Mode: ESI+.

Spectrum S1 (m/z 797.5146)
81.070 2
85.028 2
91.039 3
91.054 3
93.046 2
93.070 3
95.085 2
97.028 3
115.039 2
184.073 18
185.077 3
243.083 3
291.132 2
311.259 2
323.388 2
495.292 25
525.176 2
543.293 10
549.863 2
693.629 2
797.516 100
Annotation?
Fragments with one fitting formula: 115.039 C5H7O3+, 95.085 C7H11+, 93.070 C7H9+, 91.054 C7H7+, 91.039 C3H7O3+, 85.028 C4H5O2+, 81.070 C6H9+. Retention 10.0 min.

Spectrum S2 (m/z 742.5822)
79.054 5 C6H7+
81.070 6 C6H9+
83.085 4
93.070 5 C7H9+
95.085 7 C7H11+
96.081 7 C6H10N+
97.101 5 C7H13+
105.070 5 C8H9+
108.080 4
119.085 4
133.101 6 C10H13+
147.116 5 C11H15+
184.073 13 C9H12O4+•
259.241 24 C19H31+
276.268 100 C19H34N+
286.273 13 C17H36NO2+
294.279 5 C19H36NO+
382.330 8 C23H44NO3+
544.509 21 C36H66NO2+ (loss of C6H14O7)
546.524 7 C36H68NO2+ (loss of C6H12O7)
562.517 12 C36H68NO3+ (loss of C6H12O6)
724.567 5
What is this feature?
Probably HexCer 36:2;O3, C42H79NO9, as [M+H]+. Retention 10.1 min.

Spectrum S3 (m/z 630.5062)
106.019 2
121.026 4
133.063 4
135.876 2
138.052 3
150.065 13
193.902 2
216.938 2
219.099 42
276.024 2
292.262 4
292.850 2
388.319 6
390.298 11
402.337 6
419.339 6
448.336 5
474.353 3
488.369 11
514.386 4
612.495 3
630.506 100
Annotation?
Formula candidates: C37H69NNaO5+ 0.08. Retention 10.5 min.

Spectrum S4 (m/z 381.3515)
81.070 45 C6H9+
83.086 18 C6H11+
93.070 18 C7H9+
95.085 44 C7H11+
107.085 28 C8H11+
109.101 40 C8H13+
119.086 14 C9H11+
121.101 27 C9H13+
123.117 21 C9H15+
133.101 20 C10H13+
135.117 44 C10H15+
137.132 17 C10H17+
147.117 47 C11H15+
149.132 25 C11H17+
159.117 29 C12H15+
161.132 48 C12H17+
173.132 17 C13H17+
175.149 27 C13H19+
189.163 16 C14H21+ (loss of C14H24)
203.179 18 C15H23+ (loss of C13H22)
215.179 17 C16H23+ (loss of C12H22)
381.352 100 C28H45+ precursor
Annotation?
Ion C28H45+, likely [M+H-H2O]+ of C28H46O; structure open. Class: Steroids and steroid derivatives. Retention 10.5 min.
Chance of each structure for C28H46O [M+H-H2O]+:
  24-Methylenecholesterol, C=C(CCC(C)C1CCC2C3CC=C4CC(O)CCC4(C)C3CCC12C)C(C)C (0.12)
  not listed (0.88)

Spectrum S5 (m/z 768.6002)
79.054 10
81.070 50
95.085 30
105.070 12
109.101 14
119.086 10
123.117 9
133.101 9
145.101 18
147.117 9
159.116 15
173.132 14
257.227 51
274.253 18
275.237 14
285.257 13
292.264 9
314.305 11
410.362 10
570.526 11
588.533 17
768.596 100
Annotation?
Fragments with one fitting formula: 173.132 C13H17+, 159.116 C12H15+, 147.117 C11H15+, 145.101 C11H13+, 133.101 C10H13+, 123.117 C9H15+, 119.086 C9H11+, 109.101 C8H13+, 105.070 C8H9+, 95.085 C7H11+, 81.070 C6H9+, 79.054 C6H7+. Retention 10.6 min.

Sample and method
Organism: Tunicata
MS platform: 6545 Q-TOF LC/MS
Study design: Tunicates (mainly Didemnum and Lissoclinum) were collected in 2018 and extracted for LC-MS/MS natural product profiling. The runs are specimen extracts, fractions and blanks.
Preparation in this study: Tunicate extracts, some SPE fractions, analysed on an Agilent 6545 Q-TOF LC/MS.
Material: tunicate
Method: Agilent 6545 Q-TOF LC/MS
Title: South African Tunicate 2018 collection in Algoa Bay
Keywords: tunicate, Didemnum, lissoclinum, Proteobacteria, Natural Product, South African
